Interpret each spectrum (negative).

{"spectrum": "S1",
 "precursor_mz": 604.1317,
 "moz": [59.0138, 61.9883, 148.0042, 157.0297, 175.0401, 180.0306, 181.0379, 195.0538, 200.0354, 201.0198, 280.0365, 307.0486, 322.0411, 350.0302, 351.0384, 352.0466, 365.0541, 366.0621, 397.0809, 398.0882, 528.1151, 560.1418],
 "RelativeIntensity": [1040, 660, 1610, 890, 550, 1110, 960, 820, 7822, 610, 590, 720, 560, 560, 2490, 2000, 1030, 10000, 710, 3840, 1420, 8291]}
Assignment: Tentative formulas, best first: C27H26NO15- (score 0.38, explains 97%). Precursor loses CO2 to 560.1418. Low-mass fragments fit 59.0138 C2H3O2-. CE 27.5.

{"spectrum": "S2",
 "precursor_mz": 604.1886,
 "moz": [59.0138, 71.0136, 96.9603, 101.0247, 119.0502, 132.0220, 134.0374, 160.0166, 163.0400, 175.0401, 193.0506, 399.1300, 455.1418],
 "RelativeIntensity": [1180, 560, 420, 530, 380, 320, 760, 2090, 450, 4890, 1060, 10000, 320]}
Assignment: Fragments: 399.1300 C18H23O10-, 193.0506 C10H9O4-, 175.0401 C10H7O3-, 101.0247 C4H5O3-, 71.0136 C3H3O2-, 59.0138 C2H3O2-. Tentative composition C25H34NO16-. CE 27.5.

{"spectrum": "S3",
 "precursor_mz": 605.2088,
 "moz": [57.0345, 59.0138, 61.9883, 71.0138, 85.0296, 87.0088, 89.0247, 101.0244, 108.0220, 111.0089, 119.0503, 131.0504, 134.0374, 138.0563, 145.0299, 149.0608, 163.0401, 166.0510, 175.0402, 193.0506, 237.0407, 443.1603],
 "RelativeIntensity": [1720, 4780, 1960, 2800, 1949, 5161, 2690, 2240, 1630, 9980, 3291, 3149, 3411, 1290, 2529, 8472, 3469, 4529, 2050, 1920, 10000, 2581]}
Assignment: Tentative composition C26H37O16-. CE 27.5.

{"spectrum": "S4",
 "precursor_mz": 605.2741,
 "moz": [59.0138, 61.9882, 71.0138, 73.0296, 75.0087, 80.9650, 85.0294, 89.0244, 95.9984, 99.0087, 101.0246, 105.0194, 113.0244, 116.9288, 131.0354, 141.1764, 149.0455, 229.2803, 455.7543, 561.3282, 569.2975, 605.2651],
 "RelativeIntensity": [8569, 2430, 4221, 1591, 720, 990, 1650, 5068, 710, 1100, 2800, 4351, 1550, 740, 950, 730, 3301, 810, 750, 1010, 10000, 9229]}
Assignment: Precursor loses HCl to 569.2975. Low-mass fragments fit 105.0194 C3H5O4-, 101.0246 C4H5O3-, 89.0244 C3H5O3-, 71.0138 C3H3O2-, 59.0138 C2H3O2-. Possible markers: 89.0244 (lactate). CE 27.5.

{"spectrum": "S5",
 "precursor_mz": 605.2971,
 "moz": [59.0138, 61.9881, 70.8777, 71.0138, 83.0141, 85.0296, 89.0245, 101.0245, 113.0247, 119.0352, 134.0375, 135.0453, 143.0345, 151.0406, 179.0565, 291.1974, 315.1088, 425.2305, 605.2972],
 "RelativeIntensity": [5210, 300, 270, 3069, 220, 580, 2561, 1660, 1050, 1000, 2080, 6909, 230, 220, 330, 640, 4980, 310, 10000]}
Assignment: Tentative composition C32H45O11-. CE 27.5.

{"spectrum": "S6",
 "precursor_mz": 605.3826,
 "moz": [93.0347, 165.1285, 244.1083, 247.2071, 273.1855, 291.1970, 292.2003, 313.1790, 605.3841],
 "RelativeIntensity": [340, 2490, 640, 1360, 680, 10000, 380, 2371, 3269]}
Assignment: Tentative formulas, best first: C31H58O9P- (score 0.68, explains 91%). If right, neutral C31H59O9P, [M-H]-. Low-mass fragments fit 165.1285 C11H17O-. CE 27.5.

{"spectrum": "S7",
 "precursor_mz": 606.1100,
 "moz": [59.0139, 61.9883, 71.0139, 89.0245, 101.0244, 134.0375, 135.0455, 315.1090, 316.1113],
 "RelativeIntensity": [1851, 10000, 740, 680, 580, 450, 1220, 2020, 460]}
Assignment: Low-mass fragments fit 101.0244 C4H5O3-, 89.0245 C3H5O3-, 71.0139 C3H3O2-, 59.0139 C2H3O2-. CE 27.5.

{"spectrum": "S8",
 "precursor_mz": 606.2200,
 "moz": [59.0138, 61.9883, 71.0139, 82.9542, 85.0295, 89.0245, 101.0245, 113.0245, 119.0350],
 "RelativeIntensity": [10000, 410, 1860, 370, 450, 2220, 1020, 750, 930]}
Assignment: Tentative composition C29H36NO13-. CE 27.5.

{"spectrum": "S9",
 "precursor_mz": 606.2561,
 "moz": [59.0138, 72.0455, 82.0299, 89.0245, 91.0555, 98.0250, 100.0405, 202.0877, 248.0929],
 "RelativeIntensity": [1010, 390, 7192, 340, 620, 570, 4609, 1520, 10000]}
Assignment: Tentative formulas, best first: C30H40NO12- (score 0.70, explains 93%). If right, neutral C30H41NO12, [M-H]-. Low-mass fragments fit 100.0405 C4H6NO2-, 98.0250 C4H4NO2-, 91.0555 C7H7-, 82.0299 C4H4NO-, 59.0138 C2H3O2-. CE 27.5.

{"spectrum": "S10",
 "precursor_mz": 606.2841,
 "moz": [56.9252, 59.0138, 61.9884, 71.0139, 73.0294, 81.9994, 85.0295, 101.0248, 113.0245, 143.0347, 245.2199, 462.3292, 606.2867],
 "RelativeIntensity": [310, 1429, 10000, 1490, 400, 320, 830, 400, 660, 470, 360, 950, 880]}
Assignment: Tentative formulas, best first: C38H40NO6- (score 0.15, explains 77%). Low-mass fragments fit 113.0245 C5H5O3-, 85.0295 C4H5O2-, 71.0139 C3H3O2-, 59.0138 C2H3O2-. CE 27.5.

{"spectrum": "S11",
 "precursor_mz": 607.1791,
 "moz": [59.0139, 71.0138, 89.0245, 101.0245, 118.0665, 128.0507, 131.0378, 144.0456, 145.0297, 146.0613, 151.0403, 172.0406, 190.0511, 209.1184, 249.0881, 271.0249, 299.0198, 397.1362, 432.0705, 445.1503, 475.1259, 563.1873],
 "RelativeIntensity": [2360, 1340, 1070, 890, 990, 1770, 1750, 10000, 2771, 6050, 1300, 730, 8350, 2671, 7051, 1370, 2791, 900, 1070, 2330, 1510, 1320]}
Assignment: Tentative formulas, best first: C27H31N2O14- (score 0.20, explains 100%). Low-mass fragments fit 128.0507 C9H6N-, 118.0665 C8H8N-, 89.0245 C3H5O3-, 71.0138 C3H3O2-, 59.0139 C2H3O2-. CE 27.5.

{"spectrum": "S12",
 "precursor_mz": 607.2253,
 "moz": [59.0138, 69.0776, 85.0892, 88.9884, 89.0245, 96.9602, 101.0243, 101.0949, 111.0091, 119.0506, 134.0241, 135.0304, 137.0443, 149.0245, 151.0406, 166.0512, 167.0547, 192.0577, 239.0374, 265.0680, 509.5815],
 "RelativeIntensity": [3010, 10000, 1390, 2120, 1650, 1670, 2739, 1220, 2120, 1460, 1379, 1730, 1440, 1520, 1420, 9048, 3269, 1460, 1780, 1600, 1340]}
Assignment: Low-mass fragments fit 111.0091 C5H3O3-, 101.0243 C4H5O3-, 89.0245 C3H5O3-, 59.0138 C2H3O2-. Possible markers: 89.0245 (lactate). CE 27.5.

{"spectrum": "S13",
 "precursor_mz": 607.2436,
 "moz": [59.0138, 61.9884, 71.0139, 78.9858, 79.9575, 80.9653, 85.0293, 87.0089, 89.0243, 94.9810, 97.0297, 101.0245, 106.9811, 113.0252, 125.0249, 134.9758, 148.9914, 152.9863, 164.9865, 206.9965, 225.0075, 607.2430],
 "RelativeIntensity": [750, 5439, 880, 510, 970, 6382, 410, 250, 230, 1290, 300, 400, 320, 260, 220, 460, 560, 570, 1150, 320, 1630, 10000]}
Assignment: Tentative composition C27H43O13S-. CE 27.5.

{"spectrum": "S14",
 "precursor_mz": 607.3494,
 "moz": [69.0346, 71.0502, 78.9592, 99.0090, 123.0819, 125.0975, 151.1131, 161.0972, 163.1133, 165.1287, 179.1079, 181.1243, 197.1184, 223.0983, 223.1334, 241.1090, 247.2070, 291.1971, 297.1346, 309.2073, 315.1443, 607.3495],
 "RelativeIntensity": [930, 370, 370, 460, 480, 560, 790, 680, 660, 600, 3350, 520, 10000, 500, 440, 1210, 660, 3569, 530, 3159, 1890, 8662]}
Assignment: Tentative formulas, best first: C33H51O10- (score 0.75, explains 100%). Low-mass fragments fit 165.1287 C11H17O-, 163.1133 C11H15O-, 151.1131 C10H15O-, 125.0975 C8H13O-, 69.0346 C4H5O-. CE 27.5.

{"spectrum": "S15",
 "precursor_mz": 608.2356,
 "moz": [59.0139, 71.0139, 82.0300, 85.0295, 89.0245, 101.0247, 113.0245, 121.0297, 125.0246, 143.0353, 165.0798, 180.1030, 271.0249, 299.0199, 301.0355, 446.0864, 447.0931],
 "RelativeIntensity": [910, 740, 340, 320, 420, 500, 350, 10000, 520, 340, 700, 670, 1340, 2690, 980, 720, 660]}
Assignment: Tentative formulas, best first: C29H38NO13- (score 0.55, explains 100%). If right, neutral C29H39NO13, [M-H]-. Low-mass fragments fit 125.0246 C6H5O3-, 71.0139 C3H3O2-, 59.0139 C2H3O2-. CE 27.5.

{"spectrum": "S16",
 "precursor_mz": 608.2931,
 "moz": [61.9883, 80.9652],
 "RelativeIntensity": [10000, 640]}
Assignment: Tentative formulas, best first: C28H50NO9S2- (score 0.70, explains 100%). CE 27.5.

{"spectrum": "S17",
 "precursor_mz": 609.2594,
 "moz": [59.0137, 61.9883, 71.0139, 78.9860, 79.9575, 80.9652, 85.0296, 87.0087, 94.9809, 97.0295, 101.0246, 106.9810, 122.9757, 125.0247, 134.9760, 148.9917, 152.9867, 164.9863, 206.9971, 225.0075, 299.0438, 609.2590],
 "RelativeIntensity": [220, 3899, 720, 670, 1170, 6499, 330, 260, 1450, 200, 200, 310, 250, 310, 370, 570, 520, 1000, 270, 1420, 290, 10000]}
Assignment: Low-mass fragments fit 85.0296 C4H5O2-, 71.0139 C3H3O2-. CE 27.5.

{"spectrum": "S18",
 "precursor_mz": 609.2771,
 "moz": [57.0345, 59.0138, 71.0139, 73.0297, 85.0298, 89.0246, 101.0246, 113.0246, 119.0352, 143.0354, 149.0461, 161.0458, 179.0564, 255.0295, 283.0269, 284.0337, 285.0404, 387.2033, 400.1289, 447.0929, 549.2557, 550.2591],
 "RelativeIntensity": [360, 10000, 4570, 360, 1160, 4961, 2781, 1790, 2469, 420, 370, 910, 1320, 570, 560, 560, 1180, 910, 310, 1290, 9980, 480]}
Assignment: Fragment formulas: 549.2557 C25H41O13-, 89.0246 C3H5O3-, 71.0139 C3H3O2-, 59.0138 C2H3O2-. Likely formula C25H42O13 ([M+CH3COO]-, ion C27H45O15-). CE 27.5.

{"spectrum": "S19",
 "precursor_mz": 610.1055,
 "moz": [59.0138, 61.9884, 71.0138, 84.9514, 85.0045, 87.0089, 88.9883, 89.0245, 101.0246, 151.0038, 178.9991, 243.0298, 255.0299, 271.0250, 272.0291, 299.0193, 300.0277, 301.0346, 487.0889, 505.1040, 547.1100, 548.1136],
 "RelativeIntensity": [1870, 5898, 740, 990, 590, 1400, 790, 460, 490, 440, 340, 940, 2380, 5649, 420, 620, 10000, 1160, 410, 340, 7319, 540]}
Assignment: Tentative formulas, best first: C25H24NO17- (score 0.86, explains 88%). Low-mass fragments fit 87.0089 C3H3O3-, 71.0138 C3H3O2-, 59.0138 C2H3O2-. CE 27.5.

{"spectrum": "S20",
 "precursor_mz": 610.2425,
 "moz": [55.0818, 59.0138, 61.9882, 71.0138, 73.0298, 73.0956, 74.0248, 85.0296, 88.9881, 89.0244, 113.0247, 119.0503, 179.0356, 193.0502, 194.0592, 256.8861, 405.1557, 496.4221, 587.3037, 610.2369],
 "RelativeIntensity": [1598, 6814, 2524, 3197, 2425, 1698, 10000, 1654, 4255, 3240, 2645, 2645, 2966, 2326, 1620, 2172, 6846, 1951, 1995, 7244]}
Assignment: Tentative formulas, best first: C29H41NO11P- (score 0.47, explains 79%). Low-mass fragments fit 113.0247 C5H5O3-, 89.0244 C3H5O3-, 74.0248 C2H4NO2-, 71.0138 C3H3O2-, 59.0138 C2H3O2-. Possible markers: 113.0247 (hexuronic acid or hexose fragment), 89.0244 (lactate), 74.0248 (glycinate). CE 27.5.

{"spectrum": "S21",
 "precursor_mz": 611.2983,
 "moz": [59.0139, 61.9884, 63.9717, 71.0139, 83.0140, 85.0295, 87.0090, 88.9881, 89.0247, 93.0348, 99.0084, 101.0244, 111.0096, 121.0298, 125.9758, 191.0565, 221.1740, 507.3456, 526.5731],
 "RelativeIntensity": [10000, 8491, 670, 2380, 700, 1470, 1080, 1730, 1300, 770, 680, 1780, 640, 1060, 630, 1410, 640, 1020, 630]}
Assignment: Low-mass fragments fit 101.0244 C4H5O3-, 89.0247 C3H5O3-, 85.0295 C4H5O2-, 71.0139 C3H3O2-, 59.0139 C2H3O2-. CE 27.5.

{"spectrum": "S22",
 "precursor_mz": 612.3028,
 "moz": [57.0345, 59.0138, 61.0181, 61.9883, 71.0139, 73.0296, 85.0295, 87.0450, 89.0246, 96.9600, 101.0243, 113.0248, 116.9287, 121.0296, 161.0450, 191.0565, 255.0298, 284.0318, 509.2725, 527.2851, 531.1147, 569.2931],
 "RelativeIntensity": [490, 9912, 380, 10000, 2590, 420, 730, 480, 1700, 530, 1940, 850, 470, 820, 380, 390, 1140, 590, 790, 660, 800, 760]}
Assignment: Tentative formulas, best first: C30H46NO12- (score 0.74, explains 82%). Low-mass fragments fit 113.0248 C5H5O3-, 101.0243 C4H5O3-, 89.0246 C3H5O3-, 71.0139 C3H3O2-, 59.0138 C2H3O2-. Possible markers: 89.0246 (lactate). CE 27.5.

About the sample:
Species named by the depositors: Aconitum carmichaelii
Instrument: Q Exactive
Title: Reference metabolome of Aconitum carmichaelii, several tissues, redundant spectra removed
